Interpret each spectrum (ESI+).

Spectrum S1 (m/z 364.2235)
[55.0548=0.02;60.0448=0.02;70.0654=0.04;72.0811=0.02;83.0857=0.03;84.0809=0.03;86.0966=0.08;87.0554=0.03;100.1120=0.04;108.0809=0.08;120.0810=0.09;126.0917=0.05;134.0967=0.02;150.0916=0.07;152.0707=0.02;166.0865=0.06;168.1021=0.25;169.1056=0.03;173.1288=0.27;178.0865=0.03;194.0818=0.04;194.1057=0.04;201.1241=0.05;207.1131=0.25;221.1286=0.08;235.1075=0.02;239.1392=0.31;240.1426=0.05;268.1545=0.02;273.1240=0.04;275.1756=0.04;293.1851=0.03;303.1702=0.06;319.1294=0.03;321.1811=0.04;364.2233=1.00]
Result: C19H30N3O4+; most likely C19H29N3O4 as [M+H]+. No structure assigned. A better scan would help confirm this. Retention time: 2.8 min.
Peaks: 55.0548: C4H7+ | 60.0448: C2H6NO+ | 70.0654: C4H8N+ | 72.0811: C4H10N+ | 83.0857: C6H11+ | 84.0809: C5H10N+ | 86.0966: C5H12N+ | 87.0554: C3H7N2O+ | 100.1120: C6H14N+ | 108.0809: C7H10N+ | 120.0810: C8H10N+ | 126.0917: C7H12NO+ | 134.0967: C9H12N+ | 150.0916: C9H12NO+ | 152.0707: C8H10NO2+ | 166.0865: C9H12NO2+ | 168.1021: C9H14NO2+ | 173.1288: C8H17N2O2+ | 178.0865: C10H12NO2+ | 194.0818: C10H12NO3+ | 194.1057: C10H14N2O2+• | 201.1241: C9H17N2O3+ | 207.1131: C11H15N2O2+ | 221.1286: C12H17N2O2+ | 235.1075: C12H15N2O3+ | 239.1392: C12H19N2O3+ | 268.1545: C14H22NO4+ (C5H8N2 lost) | 275.1756: C16H23N2O2+ (C3H7NO2 lost) | 303.1702: C17H23N2O3+ (C2H7NO lost) | 321.1811: C17H25N2O4+ (C2H5N lost) | 364.2233: C19H30N3O4+ precursor

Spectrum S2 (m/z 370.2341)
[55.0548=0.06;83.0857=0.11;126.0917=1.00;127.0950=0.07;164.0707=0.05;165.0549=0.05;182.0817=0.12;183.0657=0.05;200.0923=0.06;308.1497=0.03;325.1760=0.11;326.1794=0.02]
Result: Tentative composition C18H32N3O5+. This ion alone may not settle the call. Retention time: 2.7 min.
Peaks: 55.0548: C4H7+ | 83.0857: C6H11+ | 126.0917: C7H12NO+ | 164.0707: C9H10NO2+ | 165.0549: C9H9O3+ | 182.0817: C9H12NO3+ | 183.0657: C9H11O4+ | 200.0923: C9H14NO4+ | 325.1760: C16H25N2O5+ (C2H7N lost)

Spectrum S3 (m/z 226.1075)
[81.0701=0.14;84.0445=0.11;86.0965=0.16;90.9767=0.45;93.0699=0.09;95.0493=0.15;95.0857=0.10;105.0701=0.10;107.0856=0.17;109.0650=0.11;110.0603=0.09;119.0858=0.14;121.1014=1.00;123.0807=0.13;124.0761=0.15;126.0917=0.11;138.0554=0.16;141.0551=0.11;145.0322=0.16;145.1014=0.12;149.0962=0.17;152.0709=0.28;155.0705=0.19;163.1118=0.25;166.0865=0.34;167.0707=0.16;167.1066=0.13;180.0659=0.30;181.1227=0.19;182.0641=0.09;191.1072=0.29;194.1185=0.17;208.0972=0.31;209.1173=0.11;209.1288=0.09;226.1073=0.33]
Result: Tentative composition C11H16NO4+. Retention time: 2.7 min.
Peaks: 81.0701: C6H9+ | 84.0445: C4H6NO+ | 86.0965: C5H12N+ | 93.0699: C7H9+ | 95.0493: C6H7O+ | 95.0857: C7H11+ | 105.0701: C8H9+ | 107.0856: C8H11+ | 109.0650: C7H9O+ | 110.0603: C6H8NO+ | 119.0858: C9H11+ | 121.1014: C9H13+ | 123.0807: C8H11O+ | 124.0761: C7H10NO+ | 126.0917: C7H12NO+ | 138.0554: C7H8NO2+ (C4H8O2 lost) | 141.0551: C7H9O3+ (C4H7NO lost) | 149.0962: C10H13O+ (CH3NO3 lost) | 152.0709: C8H10NO2+ (C3H6O2 lost) | 155.0705: C8H11O3+ (C3H5NO lost) | 166.0865: C9H12NO2+ (C2H4O2 lost) | 167.0707: C9H11O3+ (C2H5NO lost) | 167.1066: C10H15O2+ (CHNO2 lost) | 180.0659: C9H10NO3+ (C2H6O lost) | 208.0972: C11H14NO3+ (H2O lost) | 226.1073: C11H16NO4+ precursor

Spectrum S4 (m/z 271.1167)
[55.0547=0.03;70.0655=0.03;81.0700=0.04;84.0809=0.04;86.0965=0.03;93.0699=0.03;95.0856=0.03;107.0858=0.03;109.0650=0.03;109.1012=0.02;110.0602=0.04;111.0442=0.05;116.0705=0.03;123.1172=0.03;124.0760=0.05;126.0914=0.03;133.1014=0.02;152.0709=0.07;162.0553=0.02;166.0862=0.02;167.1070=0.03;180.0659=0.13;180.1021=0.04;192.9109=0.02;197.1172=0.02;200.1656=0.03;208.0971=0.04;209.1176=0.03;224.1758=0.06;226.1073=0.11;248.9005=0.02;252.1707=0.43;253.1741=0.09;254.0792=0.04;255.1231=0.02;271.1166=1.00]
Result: Low-mass fragments fit 152.0709 C8H10NO2+, 126.0914 C7H12NO+, 124.0760 C7H10NO+, 123.1172 C9H15+, 116.0705 C5H10NO2+, 111.0442 C6H7O2+, 110.0602 C6H8NO+, 109.0650 C7H9O+, 107.0858 C8H11+, 95.0856 C7H11+, 93.0699 C7H9+, 86.0965 C5H12N+, 84.0809 C5H10N+, 81.0700 C6H9+, 70.0655 C4H8N+, 55.0547 C4H7+. Retention time: 2.8 min.

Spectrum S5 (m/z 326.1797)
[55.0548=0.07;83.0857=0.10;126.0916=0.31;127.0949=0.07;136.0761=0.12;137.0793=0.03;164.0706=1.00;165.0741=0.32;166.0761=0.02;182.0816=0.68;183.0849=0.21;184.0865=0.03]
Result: Low-mass fragments fit 136.0761 C8H10NO+, 126.0916 C7H12NO+, 83.0857 C6H11+, 55.0548 C4H7+. Tentative formulas, best first: C17H28NO3S+ (score 0.16, explains 79%). Retention time: 2.7 min.

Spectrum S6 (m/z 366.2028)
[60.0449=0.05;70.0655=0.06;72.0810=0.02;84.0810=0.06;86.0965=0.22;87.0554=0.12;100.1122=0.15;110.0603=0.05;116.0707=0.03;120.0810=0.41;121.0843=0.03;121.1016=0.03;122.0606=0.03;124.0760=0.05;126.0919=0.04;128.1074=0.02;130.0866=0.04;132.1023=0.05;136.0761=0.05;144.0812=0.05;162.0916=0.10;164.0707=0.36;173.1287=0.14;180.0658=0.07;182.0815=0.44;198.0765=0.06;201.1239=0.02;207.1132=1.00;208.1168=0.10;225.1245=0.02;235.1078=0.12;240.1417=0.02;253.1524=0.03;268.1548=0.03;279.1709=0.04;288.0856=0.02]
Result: [M+H]+ of C18H27N3O5; a weak lead is Phe-Ser-Leu, CC(C)CC(NC(=O)C(CO)NC(=O)C(N)Cc1ccccc1)C(=O)O or something close to it. Class: Polypeptides. Retention time: 2.8 min.
Peaks: 60.0449: C2H6NO+ | 70.0655: C4H8N+ | 84.0810: C5H10N+ | 86.0965: C5H12N+ | 87.0554: C3H7N2O+ | 100.1122: C6H14N+ | 110.0603: C6H8NO+ | 120.0810: C8H10N+ | 124.0760: C7H10NO+ | 132.1023: C6H14NO2+ | 136.0761: C8H10NO+ | 144.0812: C10H10N+ | 162.0916: C10H12NO+ | 164.0707: C9H10NO2+ | 173.1287: C8H17N2O2+ | 180.0658: C9H10NO3+ | 182.0815: C9H12NO3+ | 198.0765: C9H12NO4+ | 207.1132: C11H15N2O2+ | 235.1078: C12H15N2O3+ | 279.1709: C15H23N2O3+ (C3H5NO2 lost)

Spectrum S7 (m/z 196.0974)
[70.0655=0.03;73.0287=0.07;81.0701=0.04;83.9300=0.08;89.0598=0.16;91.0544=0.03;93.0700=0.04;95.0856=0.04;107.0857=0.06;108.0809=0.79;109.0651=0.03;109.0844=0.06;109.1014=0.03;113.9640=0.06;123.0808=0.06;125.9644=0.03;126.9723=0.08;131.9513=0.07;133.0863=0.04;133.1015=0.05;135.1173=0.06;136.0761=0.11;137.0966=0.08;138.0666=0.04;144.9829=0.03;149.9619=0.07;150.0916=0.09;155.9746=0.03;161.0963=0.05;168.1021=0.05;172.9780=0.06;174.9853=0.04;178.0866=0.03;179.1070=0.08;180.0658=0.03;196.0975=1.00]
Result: Tentative composition C10H14NO3+. Retention time: 2.7 min.
Peaks: 73.0287: C3H5O2+ | 81.0701: C6H9+ | 89.0598: C4H9O2+ | 93.0700: C7H9+ | 95.0856: C7H11+ | 107.0857: C8H11+ (C2H3NO3 lost) | 108.0809: C7H10N+ (C3H4O3 lost) | 109.1014: C8H13+ (C2HNO3 lost) | 123.0808: C8H11O+ (C2H3NO2 lost) | 136.0761: C8H10NO+ (C2H4O2 lost) | 137.0966: C9H13O+ (CHNO2 lost) | 150.0916: C9H12NO+ (CH2O2 lost) | 168.1021: C9H14NO2+ (CO lost) | 196.0975: C10H14NO3+ precursor
Structure candidates for C10H13NO3 [M+H]+, most likely first: 3-(5-formyl-2,4-dimethyl-1H-pyrrol-3-yl)propanoic acid, Cc1[nH]c(C=O)c(C)c1CCC(=O)O, p=0.14 | not listed, p=0.86

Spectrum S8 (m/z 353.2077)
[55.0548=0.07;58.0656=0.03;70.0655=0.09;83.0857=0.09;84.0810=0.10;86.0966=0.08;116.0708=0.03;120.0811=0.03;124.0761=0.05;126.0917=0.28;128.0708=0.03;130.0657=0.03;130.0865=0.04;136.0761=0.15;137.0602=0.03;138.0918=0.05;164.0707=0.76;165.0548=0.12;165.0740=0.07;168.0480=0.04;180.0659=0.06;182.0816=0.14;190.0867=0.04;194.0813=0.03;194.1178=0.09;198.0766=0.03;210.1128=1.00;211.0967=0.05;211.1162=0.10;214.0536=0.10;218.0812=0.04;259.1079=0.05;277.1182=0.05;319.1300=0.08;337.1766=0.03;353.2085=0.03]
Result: Tentative formulas, best first: C18H29N2O5+ (score 0.78, explains 81%). The first would be C18H28N2O5 as [M+H]+. Under C18H29N2O5+: assigned ions: 211.0967 C11H15O4+, 210.1128 C11H16NO3+, 194.1178 C11H16NO2+, 182.0816 C9H12NO3+, 180.0659 C9H10NO3+, 165.0548 C9H9O3+, 164.0707 C9H10NO2+, 138.0918 C8H12NO+, 136.0761 C8H10NO+, 126.0917 C7H12NO+, 124.0761 C7H10NO+, 86.0966 C5H12N+, 84.0810 C5H10N+, 83.0857 C6H11+, 70.0655 C4H8N+, 55.0548 C4H7+. Retention time: 2.7 min.
